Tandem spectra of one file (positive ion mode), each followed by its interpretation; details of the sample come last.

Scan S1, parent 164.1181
strong (>30%): 164.118 [C9H14N3+ precursor] 123.092 [C7H11N2+ loss of C2H3N] 125.082
medium (5-30%): 82.066 [C5H8N+ loss of C4H6N2] 83.024
weak (<5%): 55.055 [C4H7+] 124.096 125.071 109.101 [C8H13+ loss of CHN3] 93.070 [C7H9+ loss of C2H5N3] 81.071 [C6H9+ loss of C3H5N3] 107.086 [C8H11+ loss of CH3N3] 79.055 [C6H7+ loss of C3H7N3] 95.086 [C7H11+ loss of C2H3N3] 54.034 [C3H4N+] 67.055 [C5H7+ loss of C4H7N3] 56.050 [C3H6N+] 84.045
What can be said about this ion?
Best ion formula, uncertain: C9H14N3+. tR 4 s.

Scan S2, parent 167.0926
strong (>30%): 125.082 [C5H9N4+ loss of C2H2O]
medium (5-30%): 72.045 [C3H6NO+ loss of C4H5N3] 81.070 92.050 [C6H6N+ loss of CH5N3O] 95.086 107.086 111.067 [C4H7N4+ loss of C3H4O] 123.081 109.065 93.058 79.055 69.070 [C5H9+ loss of C2H2N4O] 57.071 [C4H9+] 93.070 127.123 67.055 [C5H7+] 126.085 83.086
Best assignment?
C7H11N4O+; most likely C7H10N4O as [M+H]+. No structure assigned. tR 7 s.

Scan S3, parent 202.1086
strong (>30%): 161.082 [C8H9N4+ loss of C2H3N] 179.093
medium (5-30%): 98.072 [C4H8N3+] 57.034 162.086 81.045 [C4H5N2+] 120.056 [C6H6N3+ loss of C4H6N2] 202.106
weak (<5%): 146.082 79.030 [C4H3N2+] 180.096 132.055 [C7H6N3+ loss of C3H6N2] 135.116 57.070 149.023 167.056 95.086
What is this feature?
Best ion formula, uncertain: C10H12N5+. tR 12 s.

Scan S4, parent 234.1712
strong (>30%): 161.082 [C8H9N4+ loss of C4H11N] 137.082 [C6H9N4+ loss of C6H11N] 57.071 [C4H9+] 178.109 [C8H12N5+ loss of C4H8]
medium (5-30%): 227.022 95.061 [C5H7N2+] 95.086 [C7H11+] 234.168 69.070 [C5H9+] 211.027 109.101 [C8H13+] 83.086 [C6H11+] 81.070 [C6H9+] 107.086 [C8H11+] 162.085 96.056 [C4H6N3+] 69.045 [C3H5N2+] 67.055 [C5H7+]
Best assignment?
C12H20N5+; most likely C12H19N5 as [M+H]+. No structure assigned. tR 15 s.

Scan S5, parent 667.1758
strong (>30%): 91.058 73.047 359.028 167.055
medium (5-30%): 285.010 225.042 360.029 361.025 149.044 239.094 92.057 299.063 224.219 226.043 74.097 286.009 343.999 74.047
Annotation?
Likely siloxane background ion. tR 16 s.

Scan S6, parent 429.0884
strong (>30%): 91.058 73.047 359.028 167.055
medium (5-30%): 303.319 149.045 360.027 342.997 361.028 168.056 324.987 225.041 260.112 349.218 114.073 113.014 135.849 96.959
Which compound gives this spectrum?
Likely siloxane background ion. tR 18 s.

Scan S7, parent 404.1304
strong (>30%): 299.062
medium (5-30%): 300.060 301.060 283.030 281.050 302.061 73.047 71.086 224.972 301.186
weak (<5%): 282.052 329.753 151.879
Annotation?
Likely siloxane background ion. tR 19 s.

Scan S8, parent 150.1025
strong (>30%): 111.079 150.102 [C8H12N3+ precursor]
medium (5-30%): 110.072 [C5H8N3+ loss of C3H4] 109.076 [C6H9N2+ loss of C2H3N] 110.084 67.030 [C3H3N2+ loss of C5H9N] 136.087 [C7H10N3+ loss of CH2] 112.087 [C5H10N3+ loss of C3H2] 68.050 [C4H6N+ loss of C4H6N2] 68.033 124.087 [C6H10N3+ loss of C2H2] 83.061 [C4H7N2+ loss of C4H5N] 90.055 56.050 [C3H6N+ loss of C5H6N2] 95.061 [C5H7N2+ loss of C3H5N] 110.047 70.066 [C4H8N+ loss of C4H4N2] 112.075
Which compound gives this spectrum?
C8H12N3+; most likely C8H11N3 as [M+H]+. No structure assigned. tR 31 s.

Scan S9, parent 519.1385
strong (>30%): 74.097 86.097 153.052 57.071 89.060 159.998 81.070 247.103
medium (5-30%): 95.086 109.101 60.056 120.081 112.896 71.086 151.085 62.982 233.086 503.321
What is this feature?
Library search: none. Formula: undetermined. By mass alone: 120.081 C8H10N+, 109.101 C8H13+, 89.060 C4H9O2+, 86.097 C5H12N+, 81.070 C6H9+, 71.086 C5H11+. tR 31 s.

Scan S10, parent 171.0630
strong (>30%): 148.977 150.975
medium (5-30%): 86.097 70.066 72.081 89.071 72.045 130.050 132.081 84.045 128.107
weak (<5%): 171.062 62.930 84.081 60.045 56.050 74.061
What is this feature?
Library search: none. Formula: undetermined. By mass alone: 130.050 C5H8NO3+, 89.071 C3H9N2O+. tR 32 s.

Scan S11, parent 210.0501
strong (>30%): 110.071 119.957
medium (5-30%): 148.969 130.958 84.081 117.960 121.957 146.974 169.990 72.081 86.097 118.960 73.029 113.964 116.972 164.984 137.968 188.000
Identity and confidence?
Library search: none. Formula: undetermined. By mass alone: 110.071 C5H8N3+, 73.029 C3H5O2+. tR 33 s.

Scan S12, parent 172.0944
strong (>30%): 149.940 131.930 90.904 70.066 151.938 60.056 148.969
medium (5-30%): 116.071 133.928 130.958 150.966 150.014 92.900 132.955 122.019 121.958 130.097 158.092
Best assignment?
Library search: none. Formula: undetermined. By mass alone: 158.092 C6H12N3O2+, 130.097 C5H12N3O+, 116.071 C5H10NO2+. tR 34 s.

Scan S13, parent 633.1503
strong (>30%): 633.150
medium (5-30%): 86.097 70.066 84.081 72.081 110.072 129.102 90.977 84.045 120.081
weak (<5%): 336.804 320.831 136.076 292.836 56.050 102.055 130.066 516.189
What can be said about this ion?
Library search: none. Formula: undetermined. By mass alone: 136.076 C8H10NO+, 130.066 C9H8N+, 129.102 C6H13N2O+, 120.081 C8H10N+, 110.072 C5H8N3+, 102.055 C4H8NO2+, 86.097 C5H12N+, 84.081 C5H10N+, 84.045 C4H6NO+, 72.081 C4H10N+, 70.066 C4H8N+. tR 34 s.

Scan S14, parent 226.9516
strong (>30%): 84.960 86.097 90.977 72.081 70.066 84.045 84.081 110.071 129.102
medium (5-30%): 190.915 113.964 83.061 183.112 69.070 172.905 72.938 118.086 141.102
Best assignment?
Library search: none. Formula: undetermined. tR 34 s.

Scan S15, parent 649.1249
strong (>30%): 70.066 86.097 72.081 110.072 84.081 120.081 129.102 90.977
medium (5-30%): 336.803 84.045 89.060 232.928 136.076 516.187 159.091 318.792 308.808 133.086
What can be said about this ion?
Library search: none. Formula: undetermined. By mass alone: 136.076 C8H10NO+, 129.102 C6H13N2O+, 120.081 C8H10N+, 110.072 C5H8N3+, 89.060 C4H9O2+, 86.097 C5H12N+, 84.045 C4H6NO+, 70.066 C4H8N+. tR 34 s.

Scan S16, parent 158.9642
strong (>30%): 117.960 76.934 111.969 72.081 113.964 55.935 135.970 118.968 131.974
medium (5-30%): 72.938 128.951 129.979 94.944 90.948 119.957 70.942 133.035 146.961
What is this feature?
Likely inorganic or metal-containing ion. tR 34 s.

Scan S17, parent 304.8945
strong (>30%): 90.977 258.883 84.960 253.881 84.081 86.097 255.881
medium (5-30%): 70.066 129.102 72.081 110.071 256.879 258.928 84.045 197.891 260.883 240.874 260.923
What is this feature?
Likely inorganic or metal-containing ion. tR 34 s.

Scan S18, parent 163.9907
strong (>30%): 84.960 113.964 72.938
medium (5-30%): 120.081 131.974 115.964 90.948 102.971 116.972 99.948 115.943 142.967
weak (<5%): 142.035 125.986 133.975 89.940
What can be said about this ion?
Likely inorganic or metal-containing ion. tR 34 s.

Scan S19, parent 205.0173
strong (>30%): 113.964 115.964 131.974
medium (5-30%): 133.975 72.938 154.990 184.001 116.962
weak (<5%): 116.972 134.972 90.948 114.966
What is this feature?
Likely inorganic or metal-containing ion. tR 34 s.

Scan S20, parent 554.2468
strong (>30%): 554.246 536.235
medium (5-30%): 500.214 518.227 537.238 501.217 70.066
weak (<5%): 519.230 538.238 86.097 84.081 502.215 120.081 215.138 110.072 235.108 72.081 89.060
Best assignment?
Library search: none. Formula: undetermined. Losses from the precursor: 2 H2O to 518.227. By mass alone: 120.081 C8H10N+, 110.072 C5H8N3+, 89.060 C4H9O2+, 86.097 C5H12N+, 84.081 C5H10N+, 70.066 C4H8N+. tR 35 s.

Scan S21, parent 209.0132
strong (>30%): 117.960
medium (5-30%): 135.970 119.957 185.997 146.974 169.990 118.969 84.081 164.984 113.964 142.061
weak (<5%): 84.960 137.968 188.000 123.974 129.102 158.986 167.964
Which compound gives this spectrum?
Likely inorganic or metal-containing ion. tR 35 s.

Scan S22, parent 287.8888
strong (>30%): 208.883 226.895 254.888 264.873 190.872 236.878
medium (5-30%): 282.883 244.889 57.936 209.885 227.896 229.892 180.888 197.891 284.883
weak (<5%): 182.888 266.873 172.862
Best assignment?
Likely inorganic or metal-containing ion. tR 35 s.

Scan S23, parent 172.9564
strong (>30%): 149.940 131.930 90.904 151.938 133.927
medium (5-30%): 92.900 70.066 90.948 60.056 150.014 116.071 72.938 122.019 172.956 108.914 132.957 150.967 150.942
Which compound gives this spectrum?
Likely inorganic or metal-containing ion. tR 35 s.

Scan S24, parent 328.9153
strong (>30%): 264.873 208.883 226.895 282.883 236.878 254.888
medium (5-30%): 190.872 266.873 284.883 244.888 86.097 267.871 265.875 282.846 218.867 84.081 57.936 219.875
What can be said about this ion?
Likely inorganic or metal-containing ion. tR 36 s.

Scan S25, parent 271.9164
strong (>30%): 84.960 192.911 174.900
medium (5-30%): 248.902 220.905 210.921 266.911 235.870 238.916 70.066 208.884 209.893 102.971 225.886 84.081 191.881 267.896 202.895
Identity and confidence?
Likely inorganic or metal-containing ion. tR 36 s.

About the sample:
Instrument: Q Exactive HF
Run type: blank
Study: Tuebingen Forest Soil Meta-Metabolome
MassIVE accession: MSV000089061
